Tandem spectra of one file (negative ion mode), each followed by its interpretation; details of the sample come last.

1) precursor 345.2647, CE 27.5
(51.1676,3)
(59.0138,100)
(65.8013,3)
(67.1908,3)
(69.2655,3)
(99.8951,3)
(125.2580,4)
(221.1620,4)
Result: Likely formula C19H38O5 ([M-H]-, ion C19H37O5-).
Fragment ions: 59.0138 C2H3O2-

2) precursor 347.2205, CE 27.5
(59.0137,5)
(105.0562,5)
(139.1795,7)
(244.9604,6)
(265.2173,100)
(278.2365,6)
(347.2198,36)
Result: By mass alone: 105.0562 C4H9O3-, 59.0137 C2H3O2-. Formula: undetermined. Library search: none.

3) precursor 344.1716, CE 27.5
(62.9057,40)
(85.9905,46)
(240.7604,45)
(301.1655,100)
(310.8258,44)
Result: [M+HCOO]- of C15H25NO5; a weak lead is Rinderine, CC(C)C(O)(C(=O)OCC1=CCN2CCC(O)C12)C(C)O or something close to it. Some main peaks are unassigned, so the spectrum may be mixed.

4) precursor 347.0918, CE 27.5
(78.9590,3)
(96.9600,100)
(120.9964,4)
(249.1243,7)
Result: Likely formula C13H20N2O7S ([M-H]-, ion C13H19N2O7S-).
Fragment ions: 249.1243 C13H17N2O3- (H2O4S lost) | 120.9964 C3H5O3S- | 96.9600 HO4S-

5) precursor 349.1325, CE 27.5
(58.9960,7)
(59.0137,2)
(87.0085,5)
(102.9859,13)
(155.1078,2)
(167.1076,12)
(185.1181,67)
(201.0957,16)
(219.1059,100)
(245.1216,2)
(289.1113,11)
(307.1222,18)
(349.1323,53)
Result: Precursor loses C2H2O to 307.1222, C2H4O2 to 289.1113. Tentative formulas, best first: C15H25O7S- 0.86; C18H22ClN2O3- 0.14. If C15H25O7S-: fragments: 307.1222 C13H23O6S-, 289.1113 C13H21O5S-, 219.1059 C10H19O3S-, 201.0957 C10H17O2S-, 185.1181 C10H17O3-, 167.1076 C10H15O2-, 102.9859 C3H3O2S-, 87.0085 C3H3O3-, 58.9960 C2H3S-. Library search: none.

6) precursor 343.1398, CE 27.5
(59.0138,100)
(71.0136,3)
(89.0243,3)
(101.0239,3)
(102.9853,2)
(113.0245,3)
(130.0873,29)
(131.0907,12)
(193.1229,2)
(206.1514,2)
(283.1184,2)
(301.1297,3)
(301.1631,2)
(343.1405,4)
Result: Likely formula C16H24O8 ([M-H]-, ion C16H23O8-).
Fragment ions: 343.1405 C16H23O8- precursor | 59.0138 C2H3O2-

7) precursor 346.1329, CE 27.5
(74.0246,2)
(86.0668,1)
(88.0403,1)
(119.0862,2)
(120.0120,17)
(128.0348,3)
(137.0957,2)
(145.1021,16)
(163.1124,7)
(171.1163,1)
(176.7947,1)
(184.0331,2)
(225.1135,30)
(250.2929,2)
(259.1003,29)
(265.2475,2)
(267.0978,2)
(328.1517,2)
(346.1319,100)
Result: By mass alone: 145.1021 C11H13-, 74.0246 C2H4NO2-. Formula: undetermined. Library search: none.

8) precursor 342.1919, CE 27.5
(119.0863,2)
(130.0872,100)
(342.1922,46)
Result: Likely formula C17H29NO6 ([M-H]-, ion C17H28NO6-).
Fragment ions: 342.1922 C17H28NO6- precursor | 130.0872 C6H12NO2-

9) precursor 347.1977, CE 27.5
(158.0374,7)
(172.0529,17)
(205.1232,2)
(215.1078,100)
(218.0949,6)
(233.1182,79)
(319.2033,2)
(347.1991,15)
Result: Best ion formula, uncertain: C19H27N2O4-.
Fragment ions: 347.1991 C19H27N2O4- precursor | 233.1182 C14H17O3- | 215.1078 C14H15O2- | 172.0529 C11H8O2-•

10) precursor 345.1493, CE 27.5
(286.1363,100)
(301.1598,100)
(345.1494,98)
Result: Tentatively 2-hydroxy-3,5-bis(1-phenylethyl)benzoic acid, CC(c1ccccc1)c1cc(C(=O)O)c(O)c(C(C)c2ccccc2)c1 (C23H22O3, [M-H]-). Class: Benzene and substituted derivatives.
Chance of each structure for C23H22O3 [M-H]-: 2-hydroxy-3,5-bis(1-phenylethyl)benzoic acid, CC(c1ccccc1)c1cc(C(=O)O)c(O)c(C(C)c2ccccc2)c1, p=61% | other, p=39%
Fragment ions: 345.1494 C23H21O3- precursor | 301.1598 C22H21O- (CO2 lost) | 286.1363 C21H18O-•

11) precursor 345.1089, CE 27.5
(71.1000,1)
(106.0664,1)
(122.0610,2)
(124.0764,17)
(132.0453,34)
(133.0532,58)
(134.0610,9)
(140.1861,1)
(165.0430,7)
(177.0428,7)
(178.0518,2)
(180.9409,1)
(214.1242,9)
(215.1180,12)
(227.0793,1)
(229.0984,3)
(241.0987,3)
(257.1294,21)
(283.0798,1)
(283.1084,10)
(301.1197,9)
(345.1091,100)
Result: Likely formula C17H18N2O6 ([M-H]-, ion C17H17N2O6-).
Fragment ions: 345.1091 C17H17N2O6- precursor | 301.1197 C16H17N2O4- (CO2 lost) | 283.1084 C16H15N2O3- (CH2O3 lost) | 257.1294 C15H17N2O2- (C2O4 lost) | 241.0987 C14H13N2O2- | 229.0984 C13H13N2O2- | 214.1242 C14H16NO- | 177.0428 C9H7NO3-• | 165.0430 C8H7NO3-• | 134.0610 C8H8NO- | 133.0532 C8H7NO-• | 132.0453 C8H6NO- | 124.0764 C7H10NO-

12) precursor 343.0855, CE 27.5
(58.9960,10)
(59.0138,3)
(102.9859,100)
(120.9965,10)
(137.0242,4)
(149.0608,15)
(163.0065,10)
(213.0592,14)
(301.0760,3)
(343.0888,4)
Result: Tentative formulas, best first: C15H19O7S- 0.48. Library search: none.

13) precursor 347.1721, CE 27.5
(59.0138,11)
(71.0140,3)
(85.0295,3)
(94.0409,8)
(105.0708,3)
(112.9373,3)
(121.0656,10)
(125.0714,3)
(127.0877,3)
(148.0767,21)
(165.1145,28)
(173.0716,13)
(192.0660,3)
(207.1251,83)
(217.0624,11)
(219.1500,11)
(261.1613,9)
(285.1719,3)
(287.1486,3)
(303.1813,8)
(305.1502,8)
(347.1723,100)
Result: Tentative formulas, best first: C17H23N4O4- 0.64. Top candidate: [M-H]- of C17H24N4O4. If C17H23N4O4-: assigned ions: 305.1502 C16H21N2O4-, 261.1613 C15H21N2O2-, 219.1500 C13H19N2O-, 217.0624 C11H9N2O3-, 207.1251 C10H15N4O-, 173.0716 C10H9N2O-, 165.1145 C8H13N4-, 148.0767 C9H10NO-, 121.0656 C8H9O-, 94.0409 C4H4N3-, 59.0138 C2H3O2-. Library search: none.

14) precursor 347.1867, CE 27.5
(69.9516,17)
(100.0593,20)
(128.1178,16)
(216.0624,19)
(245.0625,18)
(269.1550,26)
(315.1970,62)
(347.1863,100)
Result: Composition C20H27O5-; not identified further.

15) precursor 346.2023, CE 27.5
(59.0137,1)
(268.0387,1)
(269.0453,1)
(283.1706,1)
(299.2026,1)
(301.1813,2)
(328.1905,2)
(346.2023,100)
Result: Likely formula C20H29NO4 ([M-H]-, ion C20H28NO4-).
Chance of each structure for C20H29NO4 [M-H]-: CC12CCC(=O)C([N+](=O)[O-])=C1CCC1C2CCC2(C)C1CCC2(C)O, p=11% | CC1CC2=C([N+](=O)[O-])C(=O)CCC2(C)C2CCC3(C)C(O)CCC3C12, p=10% | other, p=79%
Fragment ions: 346.2023 C20H28NO4- precursor | 301.1813 C19H25O3- (CH3NO lost) | 283.1706 C19H23O2- (CH5NO2 lost) | 59.0137 C2H3O2-

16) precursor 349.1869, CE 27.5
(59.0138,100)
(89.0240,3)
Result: Likely formula C16H30O8 ([M-H]-, ion C16H29O8-).
Fragment ions: 59.0138 C2H3O2-

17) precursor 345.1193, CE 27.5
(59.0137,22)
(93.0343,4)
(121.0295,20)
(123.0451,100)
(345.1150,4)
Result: Likely Salicin, OCc1ccccc1OC1OC(CO)C(O)C(O)C1O or a close isomer (C13H18O7, [M+CH3COO]-).
Chance of each structure for C13H18O7 [M+CH3COO]-: Salicin, OCc1ccccc1OC1OC(CO)C(O)C(O)C1O, p=75% | 6-[[2-(hydroxymethyl)phenoxy]methyl]oxane-2,3,4,5-tetrol, OCc1ccccc1OCC1OC(O)C(O)C(O)C1O, p=3% | OCc1ccccc1OC1C(O)OC(CO)C(O)C1O, p=3% | other, p=19%
Fragment ions: 123.0451 C7H7O2- | 121.0295 C7H5O2- | 59.0137 C2H3O2-

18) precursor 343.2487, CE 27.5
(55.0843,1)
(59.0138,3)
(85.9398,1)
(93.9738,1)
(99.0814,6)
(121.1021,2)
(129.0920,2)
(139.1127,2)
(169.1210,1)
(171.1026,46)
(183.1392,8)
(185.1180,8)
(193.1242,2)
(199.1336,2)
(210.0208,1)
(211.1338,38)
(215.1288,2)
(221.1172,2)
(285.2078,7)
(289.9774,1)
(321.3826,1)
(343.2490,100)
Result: Likely formula C19H36O5 ([M-H]-, ion C19H35O5-).
Fragment ions: 343.2490 C19H35O5- precursor | 285.2078 C16H29O4- (C3H6O lost) | 215.1288 C11H19O4- | 211.1338 C12H19O3- | 185.1180 C10H17O3- | 183.1392 C11H19O2- | 171.1026 C9H15O3- | 139.1127 C9H15O- | 129.0920 C7H13O2- | 121.1021 C9H13- | 99.0814 C6H11O- | 59.0138 C2H3O2-

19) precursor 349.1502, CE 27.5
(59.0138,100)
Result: Likely formula C15H26O9 ([M-H]-, ion C15H25O9-).
Fragment ions: 59.0138 C2H3O2-

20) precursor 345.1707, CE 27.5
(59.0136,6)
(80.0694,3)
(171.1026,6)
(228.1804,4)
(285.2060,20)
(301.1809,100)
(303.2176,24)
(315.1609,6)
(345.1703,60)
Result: Likely formula C20H26O5 ([M-H]-, ion C20H25O5-).
Fragment ions: 345.1703 C20H25O5- precursor | 315.1609 C19H23O4- (CH2O lost) | 301.1809 C19H25O3- (CO2 lost) | 171.1026 C9H15O3- | 59.0136 C2H3O2-

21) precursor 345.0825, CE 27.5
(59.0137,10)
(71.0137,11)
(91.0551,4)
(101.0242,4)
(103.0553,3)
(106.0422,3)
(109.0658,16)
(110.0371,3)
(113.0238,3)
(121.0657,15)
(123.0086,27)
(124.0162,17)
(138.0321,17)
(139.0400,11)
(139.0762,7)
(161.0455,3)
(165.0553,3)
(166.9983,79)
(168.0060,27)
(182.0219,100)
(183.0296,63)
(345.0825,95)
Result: [M-H]- of C14H18O10; a weak lead is COc1cc(C(=O)O)cc(OC2OC(CO)C(O)C(O)C2O)c1O or something close to it.
Fragment ions: 345.0825 C14H17O10- precursor | 183.0296 C8H7O5- | 182.0219 C8H6O5-• | 168.0060 C7H4O5-• | 139.0762 C8H11O2- | 139.0400 C7H7O3- | 138.0321 C7H6O3-• | 124.0162 C6H4O3-• | 121.0657 C8H9O- | 109.0658 C7H9O- | 101.0242 C4H5O3- | 91.0551 C7H7- | 71.0137 C3H3O2- | 59.0137 C2H3O2-

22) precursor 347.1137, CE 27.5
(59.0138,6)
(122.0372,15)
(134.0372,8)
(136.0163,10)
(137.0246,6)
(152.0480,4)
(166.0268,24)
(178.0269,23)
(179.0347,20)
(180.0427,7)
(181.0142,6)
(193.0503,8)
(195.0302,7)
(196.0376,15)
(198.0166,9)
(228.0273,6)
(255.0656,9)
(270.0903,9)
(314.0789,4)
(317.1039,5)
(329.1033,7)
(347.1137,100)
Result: [M-H]- of C18H20O7; a weak lead is COc1cc(CC(CO)c2cc(C(=O)O)cc(OC)c2O)ccc1O or something close to it. Class: Stilbenes.
Chance of each structure for C18H20O7 [M-H]-: COc1cc(CC(CO)c2cc(C(=O)O)cc(OC)c2O)ccc1O, p=35% | other, p=65%
Fragment ions: 347.1137 C18H19O7- precursor | 329.1033 C18H17O6- (H2O lost) | 317.1039 C17H17O6- (CH2O lost) | 270.0903 C16H14O4-• | 228.0273 C9H8O7-• | 198.0166 C8H6O6-• | 196.0376 C9H8O5-• | 195.0302 C9H7O5- | 193.0503 C10H9O4- | 181.0142 C8H5O5- | 180.0427 C9H8O4-• | 179.0347 C9H7O4- | 178.0269 C9H6O4-• | 166.0268 C8H6O4-• | 152.0480 C8H8O3-• | 137.0246 C7H5O3- | 136.0163 C7H4O3-• | 134.0372 C8H6O2-• | 122.0372 C7H6O2-• | 59.0138 C2H3O2-

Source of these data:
Species named by the depositors: Selaginella moellendorffii
Instrument: Q Exactive
Study: Reference metabolome of Selaginella moellendorffii, several tissues, redundant spectra removed
